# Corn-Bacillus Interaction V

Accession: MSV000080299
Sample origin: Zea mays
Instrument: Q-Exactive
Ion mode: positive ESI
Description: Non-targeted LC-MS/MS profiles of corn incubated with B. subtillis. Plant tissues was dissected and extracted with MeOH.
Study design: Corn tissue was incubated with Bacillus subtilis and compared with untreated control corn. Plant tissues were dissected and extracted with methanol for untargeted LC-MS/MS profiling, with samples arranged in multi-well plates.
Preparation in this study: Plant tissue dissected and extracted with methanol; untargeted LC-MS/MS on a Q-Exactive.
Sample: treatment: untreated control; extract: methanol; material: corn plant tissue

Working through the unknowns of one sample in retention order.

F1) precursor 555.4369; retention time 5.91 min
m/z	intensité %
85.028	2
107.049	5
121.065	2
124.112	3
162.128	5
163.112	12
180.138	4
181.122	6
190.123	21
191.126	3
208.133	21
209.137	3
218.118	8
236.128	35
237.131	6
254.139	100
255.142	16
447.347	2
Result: Peaks explained: 254.139 C13H20NO4+, 236.128 C13H18NO3+, 208.133 C12H18NO2+, 190.123 C12H16NO+. Best ion formula, uncertain: C31H59N2O6+.

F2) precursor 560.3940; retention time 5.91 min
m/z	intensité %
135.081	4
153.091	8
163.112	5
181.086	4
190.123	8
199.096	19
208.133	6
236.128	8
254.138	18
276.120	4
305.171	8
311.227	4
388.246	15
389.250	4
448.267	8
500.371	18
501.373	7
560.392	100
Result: Ion C31H55NNaO6+, likely [M+Na]+ of C31H55NO6; structure open. A better scan would help confirm this.

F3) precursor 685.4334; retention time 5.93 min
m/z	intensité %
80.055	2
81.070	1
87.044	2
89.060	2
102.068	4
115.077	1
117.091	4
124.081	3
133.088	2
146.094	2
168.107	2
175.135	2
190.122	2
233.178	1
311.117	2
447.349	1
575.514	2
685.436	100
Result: Best ion formula, uncertain: C42H63NaO4P+. Another ion of the same compound would help confirm this.

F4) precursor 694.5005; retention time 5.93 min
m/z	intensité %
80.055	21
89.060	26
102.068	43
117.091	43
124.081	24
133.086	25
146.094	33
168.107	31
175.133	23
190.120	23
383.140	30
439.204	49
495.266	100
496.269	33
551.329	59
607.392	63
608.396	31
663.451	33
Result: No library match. Formula: undetermined.

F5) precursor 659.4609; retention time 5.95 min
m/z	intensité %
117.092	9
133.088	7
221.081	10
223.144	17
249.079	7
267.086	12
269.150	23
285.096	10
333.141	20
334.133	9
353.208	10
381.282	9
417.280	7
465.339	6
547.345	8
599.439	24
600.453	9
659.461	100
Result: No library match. Formula: undetermined. Neutral losses: C2H4O2 to 599.439.

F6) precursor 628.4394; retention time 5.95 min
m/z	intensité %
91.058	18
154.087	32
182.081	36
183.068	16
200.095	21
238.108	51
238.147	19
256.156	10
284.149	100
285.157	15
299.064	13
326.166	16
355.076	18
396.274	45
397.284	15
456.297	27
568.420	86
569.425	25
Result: Best ion formula, uncertain: C34H62NO9+. A better scan would help confirm this.

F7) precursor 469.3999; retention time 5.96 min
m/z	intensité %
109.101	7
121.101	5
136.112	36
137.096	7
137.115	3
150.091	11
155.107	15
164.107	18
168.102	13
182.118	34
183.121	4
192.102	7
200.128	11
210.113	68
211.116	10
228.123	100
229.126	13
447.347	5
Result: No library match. Candidate ion formulas, none certain: C27H53N2O4+ 0.53. Top candidate: [M+H]+ of C27H52N2O4. Assuming C27H53N2O4+: peaks explained: 228.123 C11H18NO4+, 210.113 C11H16NO3+, 182.118 C10H16NO2+, 136.112 C9H14N+.

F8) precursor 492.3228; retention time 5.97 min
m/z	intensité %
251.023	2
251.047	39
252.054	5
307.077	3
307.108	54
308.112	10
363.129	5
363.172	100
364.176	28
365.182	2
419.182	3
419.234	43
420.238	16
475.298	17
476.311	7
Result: [M+NH4]+ of C28H43O4P; best candidate, uncertain: bis(2,4-ditert-butylphenyl) hydrogen phosphate, CC(C)(C)c1ccc(OP(=O)(O)Oc2ccc(C(C)(C)C)cc2C(C)(C)C)c(C(C)(C)C)c1.
Ranked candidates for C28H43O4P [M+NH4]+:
bis(2,4-ditert-butylphenyl) hydrogen phosphate, CC(C)(C)c1ccc(OP(=O)(O)Oc2ccc(C(C)(C)C)cc2C(C)(C)C)c(C(C)(C)C)c1 63%
bis(2,6-ditert-butylphenyl) hydrogen phosphate, CC(C)(C)c1cccc(C(C)(C)C)c1OP(=O)(O)Oc1c(C(C)(C)C)cccc1C(C)(C)C 4%
bis(3,5-ditert-butylphenyl) hydrogen phosphate, CC(C)(C)c1cc(OP(=O)(O)Oc2cc(C(C)(C)C)cc(C(C)(C)C)c2)cc(C(C)(C)C)c1 3%
other 30%
